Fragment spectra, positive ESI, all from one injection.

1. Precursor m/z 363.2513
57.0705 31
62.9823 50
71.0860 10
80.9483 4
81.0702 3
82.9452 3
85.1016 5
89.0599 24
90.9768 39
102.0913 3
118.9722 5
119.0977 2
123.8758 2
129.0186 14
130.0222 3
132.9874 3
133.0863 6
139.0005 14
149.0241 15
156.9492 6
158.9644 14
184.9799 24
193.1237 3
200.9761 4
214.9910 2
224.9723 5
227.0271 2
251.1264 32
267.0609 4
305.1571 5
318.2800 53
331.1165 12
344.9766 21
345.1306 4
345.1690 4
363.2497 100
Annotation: By mass alone: 89.0599 C4H9O2+, 85.1016 C6H13+, 81.0702 C6H9+, 71.0860 C5H11+, 57.0705 C4H9+. Commonly read as 89.0599 (polyethylene glycol unit), though other structures fit. No formula scored well. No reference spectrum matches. RT 12.5 min.

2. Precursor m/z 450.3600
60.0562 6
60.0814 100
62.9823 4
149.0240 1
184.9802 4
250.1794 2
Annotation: By mass alone: 60.0814 C3H10N+. Formula candidates: C27H48NO4+, score 0.20. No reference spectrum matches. RT 12.5 min.

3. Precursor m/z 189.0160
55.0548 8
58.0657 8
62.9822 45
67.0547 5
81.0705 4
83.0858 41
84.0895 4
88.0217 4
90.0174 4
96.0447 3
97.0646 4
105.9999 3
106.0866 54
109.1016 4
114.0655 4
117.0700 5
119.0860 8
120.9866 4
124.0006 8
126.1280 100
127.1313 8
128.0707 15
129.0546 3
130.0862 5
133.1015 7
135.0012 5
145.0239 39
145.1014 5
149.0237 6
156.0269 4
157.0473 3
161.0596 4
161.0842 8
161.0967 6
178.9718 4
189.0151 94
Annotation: No formula scored well. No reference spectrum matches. RT 12.5 min.

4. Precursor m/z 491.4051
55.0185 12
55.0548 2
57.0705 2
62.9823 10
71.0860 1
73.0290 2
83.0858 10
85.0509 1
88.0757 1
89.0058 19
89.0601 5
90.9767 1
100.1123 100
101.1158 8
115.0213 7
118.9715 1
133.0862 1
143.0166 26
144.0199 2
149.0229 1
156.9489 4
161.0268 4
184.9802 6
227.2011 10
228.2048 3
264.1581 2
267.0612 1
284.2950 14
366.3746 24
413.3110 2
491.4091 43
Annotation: By mass alone: 100.1123 C6H14N+, 83.0858 C6H11+, 55.0185 C3H3O+. No formula scored well. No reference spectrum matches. RT 12.5 min.

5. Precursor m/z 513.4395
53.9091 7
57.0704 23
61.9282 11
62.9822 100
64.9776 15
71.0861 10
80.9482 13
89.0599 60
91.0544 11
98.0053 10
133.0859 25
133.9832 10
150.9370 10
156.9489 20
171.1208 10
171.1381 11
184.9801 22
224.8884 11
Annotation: By mass alone: 91.0544 C7H7+, 89.0599 C4H9O2+, 71.0861 C5H11+, 57.0704 C4H9+. Commonly read as 89.0599 (polyethylene glycol unit), though other structures fit. No formula scored well. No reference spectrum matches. RT 12.5 min.

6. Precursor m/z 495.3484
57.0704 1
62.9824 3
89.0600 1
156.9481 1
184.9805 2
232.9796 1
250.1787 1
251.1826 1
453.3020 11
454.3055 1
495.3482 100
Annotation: Mass differences fit C3H6 to 453.3020. By mass alone: 89.0600 C4H9O2+, 57.0704 C4H9+. No formula scored well. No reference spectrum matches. RT 12.5 min.

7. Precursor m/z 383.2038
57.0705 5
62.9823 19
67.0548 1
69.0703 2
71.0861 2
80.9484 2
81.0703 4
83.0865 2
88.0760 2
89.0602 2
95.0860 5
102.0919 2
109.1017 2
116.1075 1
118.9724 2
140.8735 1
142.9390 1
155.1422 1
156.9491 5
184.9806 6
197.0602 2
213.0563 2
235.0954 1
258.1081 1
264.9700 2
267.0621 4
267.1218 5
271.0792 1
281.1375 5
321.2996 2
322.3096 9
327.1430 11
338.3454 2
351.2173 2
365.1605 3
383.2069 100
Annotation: Mass differences fit C4H8 to 327.1430. By mass alone: 116.1075 C6H14NO+, 109.1017 C8H13+, 102.0919 C5H12NO+, 95.0860 C7H11+, 89.0602 C4H9O2+, 88.0760 C4H10NO+, 83.0865 C6H11+, 81.0703 C6H9+, 71.0861 C5H11+, 69.0703 C5H9+, 67.0548 C5H7+, 57.0705 C4H9+. No formula scored well. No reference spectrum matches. RT 12.5 min.

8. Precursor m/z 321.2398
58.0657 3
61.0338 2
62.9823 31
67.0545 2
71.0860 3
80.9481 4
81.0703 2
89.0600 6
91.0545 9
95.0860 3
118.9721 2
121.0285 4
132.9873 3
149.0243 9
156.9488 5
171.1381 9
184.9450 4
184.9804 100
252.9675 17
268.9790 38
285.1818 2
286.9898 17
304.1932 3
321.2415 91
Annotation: Ion formula probably C18H34NaO3+. The call may need more than this one scan. RT 12.5 min.

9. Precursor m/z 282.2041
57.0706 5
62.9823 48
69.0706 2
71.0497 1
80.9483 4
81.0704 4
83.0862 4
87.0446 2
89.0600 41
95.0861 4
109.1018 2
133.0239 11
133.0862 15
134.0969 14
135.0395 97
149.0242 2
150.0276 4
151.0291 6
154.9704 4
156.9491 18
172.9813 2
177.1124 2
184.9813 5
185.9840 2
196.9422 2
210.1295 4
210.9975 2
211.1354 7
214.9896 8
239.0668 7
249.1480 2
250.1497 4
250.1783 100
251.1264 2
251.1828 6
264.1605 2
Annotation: Mass differences fit CH4O to 250.1783. By mass alone: 89.0600 C4H9O2+. Commonly read as 89.0600 (polyethylene glycol unit), though other structures fit. No formula scored well. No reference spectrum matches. RT 12.5 min.

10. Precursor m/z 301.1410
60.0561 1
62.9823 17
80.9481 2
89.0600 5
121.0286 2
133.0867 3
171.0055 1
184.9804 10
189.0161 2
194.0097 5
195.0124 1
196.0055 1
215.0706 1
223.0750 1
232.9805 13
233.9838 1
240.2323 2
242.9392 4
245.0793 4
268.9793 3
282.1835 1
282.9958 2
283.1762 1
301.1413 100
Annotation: C16H22NaO4+; most likely C16H22O4 as [M+Na]+. No structure assigned. RT 12.5 min.

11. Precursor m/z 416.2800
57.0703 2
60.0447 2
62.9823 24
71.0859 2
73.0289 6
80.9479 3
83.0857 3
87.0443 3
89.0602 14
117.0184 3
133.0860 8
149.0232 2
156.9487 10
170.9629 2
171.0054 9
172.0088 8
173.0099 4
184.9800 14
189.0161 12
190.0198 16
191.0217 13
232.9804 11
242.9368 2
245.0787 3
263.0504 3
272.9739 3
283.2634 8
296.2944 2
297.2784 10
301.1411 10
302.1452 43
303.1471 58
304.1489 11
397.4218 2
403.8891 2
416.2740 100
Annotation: By mass alone: 89.0602 C4H9O2+, 87.0443 C4H7O2+, 73.0289 C3H5O2+. Commonly read as 89.0602 (polyethylene glycol unit), though other structures fit. No formula scored well. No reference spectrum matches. RT 12.6 min.

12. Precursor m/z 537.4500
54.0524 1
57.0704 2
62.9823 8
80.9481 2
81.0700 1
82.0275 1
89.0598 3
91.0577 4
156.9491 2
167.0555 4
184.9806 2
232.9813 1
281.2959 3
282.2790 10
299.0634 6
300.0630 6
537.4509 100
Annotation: By mass alone: 89.0598 C4H9O2+, 81.0700 C6H9+, 57.0704 C4H9+. Commonly read as 89.0598 (polyethylene glycol unit), though other structures fit. No formula scored well. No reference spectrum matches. RT 12.6 min.

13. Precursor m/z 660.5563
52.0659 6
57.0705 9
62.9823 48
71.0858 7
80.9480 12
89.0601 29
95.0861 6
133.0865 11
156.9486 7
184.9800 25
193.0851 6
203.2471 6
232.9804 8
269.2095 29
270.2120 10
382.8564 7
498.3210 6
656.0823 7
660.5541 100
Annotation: By mass alone: 133.0865 C6H13O3+, 95.0861 C7H11+, 89.0601 C4H9O2+, 71.0858 C5H11+, 57.0705 C4H9+. Commonly read as 133.0865 (polyethylene glycol unit), 89.0601 (polyethylene glycol unit), though other structures fit. No formula scored well. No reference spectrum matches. RT 12.6 min.

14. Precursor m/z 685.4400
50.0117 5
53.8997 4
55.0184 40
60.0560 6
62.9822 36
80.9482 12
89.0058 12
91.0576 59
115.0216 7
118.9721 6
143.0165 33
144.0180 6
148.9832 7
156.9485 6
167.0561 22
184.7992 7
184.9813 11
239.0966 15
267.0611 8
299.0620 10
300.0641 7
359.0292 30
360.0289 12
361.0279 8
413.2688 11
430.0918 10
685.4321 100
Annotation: Composition C42H63NaO4P+; not identified further. This ion alone may not settle the call. RT 12.6 min.

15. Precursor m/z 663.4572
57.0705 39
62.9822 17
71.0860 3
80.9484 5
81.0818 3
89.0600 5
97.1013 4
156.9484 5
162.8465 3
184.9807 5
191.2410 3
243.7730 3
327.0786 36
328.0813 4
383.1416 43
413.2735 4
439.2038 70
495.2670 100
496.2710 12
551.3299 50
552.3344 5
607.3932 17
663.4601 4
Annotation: Likely Tris(2,4-di-tert-butylphenyl)phosphate, CC(C)(C)c1ccc(OP(=O)(Oc2ccc(C(C)(C)C)cc2C(C)(C)C)Oc2ccc(C(C)(C)C)cc2C(C)(C)C)c(C(C)(C)C)c1 or a close isomer (C42H63O4P, [M+H]+). Likely class: Organic phosphoric acids and derivatives. RT 12.6 min.
Structure candidates for C42H63O4P [M+H]+, most likely first: Tris(2,4-di-tert-butylphenyl)phosphate, CC(C)(C)c1ccc(OP(=O)(Oc2ccc(C(C)(C)C)cc2C(C)(C)C)Oc2ccc(C(C)(C)C)cc2C(C)(C)C)c(C(C)(C)C)c1 (0.40); not listed (0.60)
Fragment ions: 663.4601 = precursor; 607.3932 = C38H56O4P+ (loss of C4H8); 551.3299 = C34H48O4P+; 495.2670 = C30H40O4P+; 439.2038 = C26H32O4P+; 383.1416 = C22H24O4P+; 327.0786 = C18H16O4P+; 97.1013 = C7H13+; 57.0705 = C4H9+

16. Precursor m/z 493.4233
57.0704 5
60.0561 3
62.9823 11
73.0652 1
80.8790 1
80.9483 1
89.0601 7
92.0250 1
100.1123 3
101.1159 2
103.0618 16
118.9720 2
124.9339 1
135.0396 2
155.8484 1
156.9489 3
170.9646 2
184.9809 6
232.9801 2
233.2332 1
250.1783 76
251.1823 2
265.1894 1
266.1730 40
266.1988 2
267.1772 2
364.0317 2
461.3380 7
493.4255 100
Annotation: By mass alone: 89.0601 C4H9O2+, 57.0704 C4H9+. No formula scored well. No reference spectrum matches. RT 12.6 min.

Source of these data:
Acquired on: Q Exactive
Method: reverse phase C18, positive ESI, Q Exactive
Run type: blank
Data set: ABX 3D Mouse Plates 1-16
